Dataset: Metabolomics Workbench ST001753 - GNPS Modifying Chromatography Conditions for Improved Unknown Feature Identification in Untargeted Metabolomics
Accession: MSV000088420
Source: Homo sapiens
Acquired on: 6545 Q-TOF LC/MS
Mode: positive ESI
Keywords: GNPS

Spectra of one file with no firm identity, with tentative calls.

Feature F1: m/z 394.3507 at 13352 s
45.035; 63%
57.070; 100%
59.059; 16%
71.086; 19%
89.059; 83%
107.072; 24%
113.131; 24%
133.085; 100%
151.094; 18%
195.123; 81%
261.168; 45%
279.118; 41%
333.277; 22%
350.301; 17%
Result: Tentative composition C21H48NO5+. Confidence 0.53.
Peak assignments: 45.035 = C2H5O+; 57.070 = C4H9+; 71.086 = C5H11+; 113.131 = C8H17+; 195.123 = C8H19O5+

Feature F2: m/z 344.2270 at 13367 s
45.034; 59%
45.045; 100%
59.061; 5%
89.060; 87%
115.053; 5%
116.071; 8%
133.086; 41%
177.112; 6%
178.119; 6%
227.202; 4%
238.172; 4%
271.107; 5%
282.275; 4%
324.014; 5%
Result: The ion is C14H34NO8+. Likely class: Organooxygen compounds. Confidence 0.99.
Peak assignments: 45.034 = C2H5O+; 89.060 = C4H9O2+; 115.053 = C9H7+; 133.086 = C6H13O3+; 177.112 = C8H17O4+

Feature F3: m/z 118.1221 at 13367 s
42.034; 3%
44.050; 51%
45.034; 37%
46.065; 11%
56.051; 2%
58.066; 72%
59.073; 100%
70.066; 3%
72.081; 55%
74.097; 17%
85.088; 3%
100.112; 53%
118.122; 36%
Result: Likely N,N-Diethylethanolamine, CCN(CC)CCO (C6H15NO, [M+H]+). Likely class: Organonitrogen compounds. Confidence 0.80.
Peak assignments: 44.050 = C2H6N+ loss of C4H10O; 45.034 = C2H5O+ loss of C4H11N; 46.065 = C2H8N+ loss of C4H8O; 58.066 = C3H8N+ loss of C3H8O; 72.081 = C4H10N+ loss of C2H6O; 74.097 = C4H12N+ loss of C2H4O; 100.112 = C6H14N+ loss of H2O; 118.122 = C6H16NO+ (precursor)
Candidates for C6H15NO [M+H]+, with the chance of each: N,N-Diethylethanolamine, CCN(CC)CCO: 0.80; not listed: 0.20

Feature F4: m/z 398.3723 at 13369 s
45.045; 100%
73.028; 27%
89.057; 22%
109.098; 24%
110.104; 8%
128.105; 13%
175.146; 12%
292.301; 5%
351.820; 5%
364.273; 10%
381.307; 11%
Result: Low-mass fragments fit 73.028 C3H5O2+. Formula candidates: C23H48N3O2+ (score 0.43, explains 61%).

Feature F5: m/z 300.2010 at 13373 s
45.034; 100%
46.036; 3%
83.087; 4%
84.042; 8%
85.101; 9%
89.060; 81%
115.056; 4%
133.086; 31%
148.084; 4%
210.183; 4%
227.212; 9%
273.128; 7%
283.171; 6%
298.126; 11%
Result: Likely Hexaethylene glycol, OCCOCCOCCOCCOCCOCCO (C12H26O7, [M+NH4]+). Confidence 0.89.
Peak assignments: 45.034 = C2H5O+; 85.101 = C6H13+; 89.060 = C4H9O2+; 133.086 = C6H13O3+
Candidates for C12H26O7 [M+NH4]+, with the chance of each: Hexaethylene glycol, OCCOCCOCCOCCOCCOCCO: 0.89; not listed: 0.11

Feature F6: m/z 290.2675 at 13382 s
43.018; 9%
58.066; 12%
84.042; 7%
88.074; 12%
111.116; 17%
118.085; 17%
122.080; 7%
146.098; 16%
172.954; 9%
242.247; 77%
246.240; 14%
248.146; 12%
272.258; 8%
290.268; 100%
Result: Tentative composition C16H36NO3+. Confidence 0.86.
Peak assignments: 43.018 = C2H3O+; 58.066 = C3H8N+; 111.116 = C8H15+; 118.085 = C5H12NO2+; 122.080 = C4H12NO3+; 242.247 = C15H32NO+ loss of CH4O2; 246.240 = C14H32NO2+ loss of C2H4O; 272.258 = C16H34NO2+ loss of H2O; 290.268 = C16H36NO3+ (precursor)

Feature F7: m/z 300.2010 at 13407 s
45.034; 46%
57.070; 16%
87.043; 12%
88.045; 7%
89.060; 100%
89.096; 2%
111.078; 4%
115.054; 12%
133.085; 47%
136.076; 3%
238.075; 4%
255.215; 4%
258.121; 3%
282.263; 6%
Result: Likely Hexaethylene glycol, OCCOCCOCCOCCOCCOCCO (C12H26O7, [M+NH4]+). Confidence 0.87.
Peak assignments: 45.034 = C2H5O+; 57.070 = C4H9+; 87.043 = C4H7O2+; 89.060 = C4H9O2+; 115.054 = C9H7+; 133.085 = C6H13O3+
Candidates for C12H26O7 [M+NH4]+, with the chance of each: Hexaethylene glycol, OCCOCCOCCOCCOCCOCCO: 0.87; not listed: 0.13

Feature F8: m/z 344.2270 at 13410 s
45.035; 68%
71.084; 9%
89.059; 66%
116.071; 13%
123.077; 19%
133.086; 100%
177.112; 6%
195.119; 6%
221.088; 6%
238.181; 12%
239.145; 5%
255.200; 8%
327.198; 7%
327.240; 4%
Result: Likely heptaethylene glycol, OCCOCCOCCOCCOCCOCCOCCO (C14H30O8, [M+NH4]+). Likely class: Organooxygen compounds. Confidence 0.86.
Peak assignments: 45.035 = C2H5O+; 71.084 = C5H11+; 89.059 = C4H9O2+; 133.086 = C6H13O3+; 177.112 = C8H17O4+; 327.198 = C14H31O8+ loss of NH3
Candidates for C14H30O8 [M+NH4]+, with the chance of each: heptaethylene glycol, OCCOCCOCCOCCOCCOCCOCCO: 0.86; not listed: 0.14

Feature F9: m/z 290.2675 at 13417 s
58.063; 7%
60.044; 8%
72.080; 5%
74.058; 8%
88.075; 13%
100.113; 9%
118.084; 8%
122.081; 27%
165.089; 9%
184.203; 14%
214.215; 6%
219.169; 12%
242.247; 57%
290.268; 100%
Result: Tentative composition C16H36NO3+. Confidence 0.59.
Peak assignments: 60.044 = C2H6NO+; 72.080 = C4H10N+; 88.075 = C4H10NO+; 100.113 = C6H14N+; 122.081 = C4H12NO3+; 214.215 = C13H28NO+ loss of C3H8O2; 242.247 = C15H32NO+ loss of CH4O2; 290.268 = C16H36NO3+ (precursor)

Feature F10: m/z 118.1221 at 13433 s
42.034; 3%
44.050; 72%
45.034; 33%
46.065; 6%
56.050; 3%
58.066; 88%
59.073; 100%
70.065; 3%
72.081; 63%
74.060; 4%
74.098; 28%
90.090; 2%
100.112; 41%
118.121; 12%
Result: Likely N,N-Diethylethanolamine, CCN(CC)CCO (C6H15NO, [M+H]+). Likely class: Organonitrogen compounds. Confidence 0.80.
Peak assignments: 44.050 = C2H6N+ loss of C4H10O; 45.034 = C2H5O+ loss of C4H11N; 46.065 = C2H8N+ loss of C4H8O; 58.066 = C3H8N+ loss of C3H8O; 72.081 = C4H10N+ loss of C2H6O; 74.098 = C4H12N+ loss of C2H4O; 100.112 = C6H14N+ loss of H2O; 118.121 = C6H16NO+ (precursor)
Candidates for C6H15NO [M+H]+, with the chance of each: N,N-Diethylethanolamine, CCN(CC)CCO: 0.80; not listed: 0.20

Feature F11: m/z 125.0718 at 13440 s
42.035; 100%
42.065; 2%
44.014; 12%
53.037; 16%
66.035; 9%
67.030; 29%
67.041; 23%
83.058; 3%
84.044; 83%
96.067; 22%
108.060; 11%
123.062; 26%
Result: Tentative composition C6H9N2O+. A better scan would help confirm this. Confidence 0.88.
Peak assignments: 42.035 = C2H4N+ loss of C4H5NO; 44.014 = CH2NO+ loss of C5H7N; 53.037 = C4H5+ loss of C2H4N2O; 66.035 = C4H4N+ loss of C2H5NO; 67.030 = C3H3N2+ loss of C3H6O; 84.044 = C4H6NO+ loss of C2H3N

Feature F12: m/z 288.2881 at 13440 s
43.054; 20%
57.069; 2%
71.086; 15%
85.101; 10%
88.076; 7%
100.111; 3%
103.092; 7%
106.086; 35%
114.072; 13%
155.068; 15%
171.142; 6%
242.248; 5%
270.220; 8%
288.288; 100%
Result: The ion is C17H38NO2+. Confidence 0.93.
Peak assignments: 43.054 = C3H7+; 57.069 = C4H9+; 71.086 = C5H11+; 85.101 = C6H13+; 88.076 = C4H10NO+; 100.111 = C6H14N+; 106.086 = C4H12NO2+; 242.248 = C15H32NO+ loss of C2H6O; 288.288 = C17H38NO2+ (precursor)
Candidates for C17H34O2 [M+NH4]+, with the chance of each: Methyl hexadecanoate, CCCCCCCCCCCCCCCC(=O)OC: 0.30; FA 17:0, CCCCCCCCCCCCCCCCC(=O)O: 0.06; not listed: 0.64

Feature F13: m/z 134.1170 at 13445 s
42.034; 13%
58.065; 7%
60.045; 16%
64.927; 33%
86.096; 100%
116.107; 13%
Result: Likely formula C6H15NO2 ([M+H]+, ion C6H16NO2+). Confidence 0.89.
Peak assignments: 42.034 = C2H4N+ loss of C4H12O2; 58.065 = C3H8N+ loss of C3H8O2; 60.045 = C2H6NO+ loss of C4H10O; 86.096 = C5H12N+ loss of CH4O2; 116.107 = C6H14NO+ loss of H2O

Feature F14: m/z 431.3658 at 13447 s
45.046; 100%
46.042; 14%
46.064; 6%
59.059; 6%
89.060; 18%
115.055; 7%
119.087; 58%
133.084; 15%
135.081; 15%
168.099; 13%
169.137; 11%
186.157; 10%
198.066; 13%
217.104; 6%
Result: Low-mass fragments fit 89.060 C4H9O2+, 59.059 C2H7N2+, 46.064 C2H8N+.

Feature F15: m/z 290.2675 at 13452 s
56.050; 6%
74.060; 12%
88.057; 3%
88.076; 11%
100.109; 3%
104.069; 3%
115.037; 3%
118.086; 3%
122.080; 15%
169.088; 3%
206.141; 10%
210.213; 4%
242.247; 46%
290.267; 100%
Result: Tentative composition C16H36NO3+. A better scan would help confirm this. Confidence 0.75.
Peak assignments: 56.050 = C3H6N+; 74.060 = C3H8NO+; 88.076 = C4H10NO+; 118.086 = C5H12NO2+; 122.080 = C4H12NO3+; 242.247 = C15H32NO+ loss of CH4O2; 290.267 = C16H36NO3+ (precursor)

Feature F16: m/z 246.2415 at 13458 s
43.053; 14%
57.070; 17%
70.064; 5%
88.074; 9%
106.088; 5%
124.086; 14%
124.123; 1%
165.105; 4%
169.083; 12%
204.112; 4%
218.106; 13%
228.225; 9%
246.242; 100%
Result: Likely formula C14H31NO2 ([M+H]+, ion C14H32NO2+).

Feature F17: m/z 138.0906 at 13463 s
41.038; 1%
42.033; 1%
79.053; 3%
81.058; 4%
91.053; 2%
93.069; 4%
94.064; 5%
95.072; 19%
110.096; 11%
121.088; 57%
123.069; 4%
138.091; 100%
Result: Likely formula C8H11NO ([M+H]+, ion C8H12NO+). Confidence 0.73.
Peak assignments: 79.053 = C6H7+ loss of C2H5NO; 93.069 = C7H9+ loss of CH3NO; 94.064 = C6H8N+ loss of C2H4O; 110.096 = C7H12N+ loss of CO; 138.091 = C8H12NO+ (precursor)
Candidates, with the chance of each: 2,4,6-Trimethylpyridine 1-oxide, Cc1cc(C)[n+]([O-])c(C)c1 as [M+H]+: 0.25; 1-hydroxy-2,4,5-trimethylpyridin-1-ium, Cc1cc(C)[n+](O)cc1C as [M]+: 0.13; 1-hydroxy-2,3,6-trimethylpyridin-1-ium, Cc1ccc(C)[n+](O)c1C as [M]+: 0.09; 1-hydroxy-2,3,4-trimethylpyridin-1-ium, Cc1cc[n+](O)c(C)c1C as [M]+: 0.07; 2,3,5-trimethyl-1-oxidopyridin-1-ium, Cc1cc(C)c(C)[n+]([O-])c1 as [M+H]+: 0.04; not listed: 0.42

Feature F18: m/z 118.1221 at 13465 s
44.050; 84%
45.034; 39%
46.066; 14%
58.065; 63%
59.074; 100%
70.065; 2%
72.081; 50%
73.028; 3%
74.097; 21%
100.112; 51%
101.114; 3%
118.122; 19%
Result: Likely N,N-Diethylethanolamine, CCN(CC)CCO (C6H15NO, [M+H]+). Likely class: Organonitrogen compounds. Confidence 0.80.
Peak assignments: 44.050 = C2H6N+ loss of C4H10O; 45.034 = C2H5O+ loss of C4H11N; 46.066 = C2H8N+ loss of C4H8O; 58.065 = C3H8N+ loss of C3H8O; 72.081 = C4H10N+ loss of C2H6O; 74.097 = C4H12N+ loss of C2H4O; 100.112 = C6H14N+ loss of H2O; 118.122 = C6H16NO+ (precursor)
Candidates for C6H15NO [M+H]+, with the chance of each: N,N-Diethylethanolamine, CCN(CC)CCO: 0.80; not listed: 0.20

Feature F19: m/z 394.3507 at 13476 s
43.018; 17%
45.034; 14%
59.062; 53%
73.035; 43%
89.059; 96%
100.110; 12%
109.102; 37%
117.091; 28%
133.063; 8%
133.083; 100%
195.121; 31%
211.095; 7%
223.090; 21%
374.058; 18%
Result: Low-mass fragments fit 109.102 C8H13+, 89.059 C4H9O2+, 45.034 C2H5O+, 43.018 C2H3O+.

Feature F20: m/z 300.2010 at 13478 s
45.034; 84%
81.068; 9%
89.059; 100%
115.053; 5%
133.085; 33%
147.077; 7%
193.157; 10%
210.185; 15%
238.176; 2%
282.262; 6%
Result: Likely Hexaethylene glycol, OCCOCCOCCOCCOCCOCCO (C12H26O7, [M+NH4]+). Confidence 0.89.
Peak assignments: 45.034 = C2H5O+; 89.059 = C4H9O2+; 115.053 = C9H7+; 133.085 = C6H13O3+
Candidates for C12H26O7 [M+NH4]+, with the chance of each: Hexaethylene glycol, OCCOCCOCCOCCOCCOCCO: 0.89; not listed: 0.11

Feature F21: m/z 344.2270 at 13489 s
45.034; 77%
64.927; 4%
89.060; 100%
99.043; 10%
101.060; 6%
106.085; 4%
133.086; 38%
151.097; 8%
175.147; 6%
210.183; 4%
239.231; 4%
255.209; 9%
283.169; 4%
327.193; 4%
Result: Likely heptaethylene glycol, OCCOCCOCCOCCOCCOCCOCCO (C14H30O8, [M+NH4]+). Confidence 0.87.
Peak assignments: 45.034 = C2H5O+; 89.060 = C4H9O2+; 99.043 = C5H7O2+; 101.060 = C5H9O2+; 133.086 = C6H13O3+; 151.097 = C6H15O4+; 175.147 = C13H19+
Candidates for C14H30O8 [M+NH4]+, with the chance of each: heptaethylene glycol, OCCOCCOCCOCCOCCOCCOCCO: 0.87; not listed: 0.13

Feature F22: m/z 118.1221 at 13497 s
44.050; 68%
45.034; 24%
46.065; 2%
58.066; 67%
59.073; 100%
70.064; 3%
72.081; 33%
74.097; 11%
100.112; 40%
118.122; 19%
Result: Likely N,N-Diethylethanolamine, CCN(CC)CCO (C6H15NO, [M+H]+). Likely class: Organonitrogen compounds. Confidence 0.80.
Peak assignments: 44.050 = C2H6N+ loss of C4H10O; 45.034 = C2H5O+ loss of C4H11N; 58.066 = C3H8N+ loss of C3H8O; 72.081 = C4H10N+ loss of C2H6O; 74.097 = C4H12N+ loss of C2H4O; 100.112 = C6H14N+ loss of H2O; 118.122 = C6H16NO+ (precursor)
Candidates for C6H15NO [M+H]+, with the chance of each: N,N-Diethylethanolamine, CCN(CC)CCO: 0.80; not listed: 0.20

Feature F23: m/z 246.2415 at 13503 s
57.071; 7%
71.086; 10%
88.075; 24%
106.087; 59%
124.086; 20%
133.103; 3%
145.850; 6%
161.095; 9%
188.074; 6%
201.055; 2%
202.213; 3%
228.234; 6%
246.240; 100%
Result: Low-mass fragments fit 106.087 C4H12NO2+, 88.075 C4H10NO+, 71.086 C5H11+, 57.071 C4H9+.

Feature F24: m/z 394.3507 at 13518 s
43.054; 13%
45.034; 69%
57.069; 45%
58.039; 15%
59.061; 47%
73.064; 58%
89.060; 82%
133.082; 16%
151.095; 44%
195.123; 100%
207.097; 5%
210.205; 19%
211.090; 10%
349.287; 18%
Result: Low-mass fragments fit 89.060 C4H9O2+, 59.061 C2H7N2+, 57.069 C4H9+, 45.034 C2H5O+, 43.054 C3H7+.

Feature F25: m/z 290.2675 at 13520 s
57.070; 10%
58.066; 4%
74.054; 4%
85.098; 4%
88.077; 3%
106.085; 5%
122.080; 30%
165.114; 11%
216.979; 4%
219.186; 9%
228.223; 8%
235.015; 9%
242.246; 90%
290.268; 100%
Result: Tentatively N,N-bis(2-hydroxyethyl)dodecan-1-amine oxide, CCCCCCCCCCCC[N+]([O-])(CCO)CCO or a related isomer (C16H35NO3, [M+H]+). Likely class: Organonitrogen compounds. Confidence 0.56.
Peak assignments: 57.070 = C4H9+; 58.066 = C3H8N+; 106.085 = C4H12NO2+; 122.080 = C4H12NO3+; 242.246 = C15H32NO+ loss of CH4O2; 290.268 = C16H36NO3+ (precursor)
Candidates for C16H35NO3 [M+H]+, with the chance of each: N,N-bis(2-hydroxyethyl)dodecan-1-amine oxide, CCCCCCCCCCCC[N+]([O-])(CCO)CCO: 0.56; not listed: 0.44

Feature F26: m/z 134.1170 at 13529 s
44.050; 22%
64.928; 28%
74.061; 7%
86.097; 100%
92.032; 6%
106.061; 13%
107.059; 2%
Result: Likely formula C6H15NO2 ([M+H]+, ion C6H16NO2+). Confidence 0.89.
Peak assignments: 44.050 = C2H6N+ loss of C4H10O2; 74.061 = C3H8NO+ loss of C3H8O; 86.097 = C5H12N+ loss of CH4O2

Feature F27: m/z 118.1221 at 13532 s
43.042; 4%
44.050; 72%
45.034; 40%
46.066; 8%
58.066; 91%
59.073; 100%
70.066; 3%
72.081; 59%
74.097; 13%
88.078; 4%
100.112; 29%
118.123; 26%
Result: Likely N,N-Diethylethanolamine, CCN(CC)CCO (C6H15NO, [M+H]+). Confidence 0.80.
Peak assignments: 44.050 = C2H6N+ loss of C4H10O; 45.034 = C2H5O+ loss of C4H11N; 46.066 = C2H8N+ loss of C4H8O; 58.066 = C3H8N+ loss of C3H8O; 72.081 = C4H10N+ loss of C2H6O; 74.097 = C4H12N+ loss of C2H4O; 100.112 = C6H14N+ loss of H2O; 118.123 = C6H16NO+ (precursor)
Candidates for C6H15NO [M+H]+, with the chance of each: N,N-Diethylethanolamine, CCN(CC)CCO: 0.80; not listed: 0.20

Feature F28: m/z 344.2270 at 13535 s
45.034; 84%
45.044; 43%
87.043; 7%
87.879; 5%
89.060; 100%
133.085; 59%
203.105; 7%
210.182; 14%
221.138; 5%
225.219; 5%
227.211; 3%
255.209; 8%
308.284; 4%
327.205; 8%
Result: Low-mass fragments fit 89.060 C4H9O2+, 87.043 C4H7O2+, 45.034 C2H5O+.

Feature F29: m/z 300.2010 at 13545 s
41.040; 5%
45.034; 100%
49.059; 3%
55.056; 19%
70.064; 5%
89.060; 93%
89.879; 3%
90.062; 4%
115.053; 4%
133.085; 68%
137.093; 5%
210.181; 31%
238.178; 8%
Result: Likely Hexaethylene glycol, OCCOCCOCCOCCOCCOCCO (C12H26O7, [M+NH4]+). Confidence 0.88.
Peak assignments: 41.040 = C3H5+; 45.034 = C2H5O+; 55.056 = C4H7+; 89.060 = C4H9O2+; 115.053 = C9H7+; 133.085 = C6H13O3+
Candidates for C12H26O7 [M+NH4]+, with the chance of each: Hexaethylene glycol, OCCOCCOCCOCCOCCOCCO: 0.88; not listed: 0.12
